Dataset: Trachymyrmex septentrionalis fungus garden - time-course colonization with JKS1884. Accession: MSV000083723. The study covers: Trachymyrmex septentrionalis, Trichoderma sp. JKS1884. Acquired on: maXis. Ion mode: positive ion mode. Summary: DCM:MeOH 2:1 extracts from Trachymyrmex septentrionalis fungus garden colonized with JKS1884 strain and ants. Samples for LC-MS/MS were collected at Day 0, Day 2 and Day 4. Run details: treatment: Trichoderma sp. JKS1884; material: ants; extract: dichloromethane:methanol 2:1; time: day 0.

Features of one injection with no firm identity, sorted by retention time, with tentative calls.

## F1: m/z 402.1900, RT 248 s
(145.0681,30) (147.0842,7) (199.0771,13)(C13H11O2+)
(225.1671,7) (238.1340,11) (253.1594,29)(C18H21O+)
(281.1509,8) (299.1641,100)(C19H23O3+) (300.1646,24)
(327.1573,15)
ID: Best ion formula, uncertain: C22H28NO6+. A better scan would help confirm this. (p = 0.73)

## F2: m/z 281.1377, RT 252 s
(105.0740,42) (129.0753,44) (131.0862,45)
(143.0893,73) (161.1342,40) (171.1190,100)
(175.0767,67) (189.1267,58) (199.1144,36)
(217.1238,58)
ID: Composition C15H21O5+; not identified further. A better scan would help confirm this.

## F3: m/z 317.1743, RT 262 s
(145.0685,10) (157.0661,10)(C11H9O+) (171.0829,24)
(189.0924,100)(C12H13O2+) (190.0967,9) (201.0918,16)(C13H13O2+)
(209.1294,7) (215.1056,7) (227.1437,13)(C16H19O+ loss of C3H6O3)
(317.1718,13)
ID: Ion C19H25O4+, likely [M+H]+ of C19H24O4; structure open. A better scan would help confirm this. (p = 0.76)

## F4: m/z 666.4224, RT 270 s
(100.1178,57) (247.1819,41)(C15H23N2O+) (248.1823,8)
(275.1765,100)(C16H23N2O2+) (276.1792,16) (357.2168,10)
(388.2567,54)(C17H34N5O5+) (389.2635,12) (501.3426,46)
(502.3435,14)
ID: Ion C37H56N5O6+, likely [M+H]+ of C37H55N5O6; structure open. (p = 0.81)

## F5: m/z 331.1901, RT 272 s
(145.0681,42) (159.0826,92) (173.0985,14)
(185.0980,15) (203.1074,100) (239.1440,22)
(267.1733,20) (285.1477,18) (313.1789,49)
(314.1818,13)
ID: Composition C20H27O4+; not identified further. A better scan would help confirm this.

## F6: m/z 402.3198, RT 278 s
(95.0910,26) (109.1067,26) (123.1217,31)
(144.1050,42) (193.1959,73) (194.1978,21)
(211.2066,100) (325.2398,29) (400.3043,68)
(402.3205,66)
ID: Best ion formula, uncertain: C22H44NO5+.

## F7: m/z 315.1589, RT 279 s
(157.0680,4) (171.0826,7) (187.0773,100)(C12H11O2+)
(188.0816,13) (199.0770,15)(C13H11O2+) (213.0924,19)(C14H13O2+)
(214.0952,4) (227.1441,4) (315.1606,3)(C19H23O4+ (precursor))
ID: Tentatively CC(=O)c1ccc2c(c1)C(=O)CC1C(C)(C(=O)O)CCCC21C (C19H22O4, [M+H]+). (p = 0.60).
Possible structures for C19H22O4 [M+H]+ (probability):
CC(=O)c1ccc2c(c1)C(=O)CC1C(C)(C(=O)O)CCCC21C: 0.60
none of these: 0.40

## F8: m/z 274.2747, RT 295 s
(100.0530,1) (102.0962,5) (106.0912,4)
(140.0403,1) (228.9802,1) (230.2505,4)(C14H32NO+ loss of C2H4O)
(231.2554,1) (256.2633,16)(C16H34NO+ loss of H2O) (257.2670,2)
(274.2736,100)(C16H36NO2+ (precursor))
ID: Ion C16H36NO2+, likely [M+H]+ of C16H35NO2; structure open. (p = 0.86).
Possible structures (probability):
Palmitic acid, CCCCCCCCCCCCCCCC(=O)O as [M+NH4]+: 0.19
Lauryldiethanolamine, CCCCCCCCCCCCN(CCO)CCO as [M+H]+: 0.08
none of these: 0.73
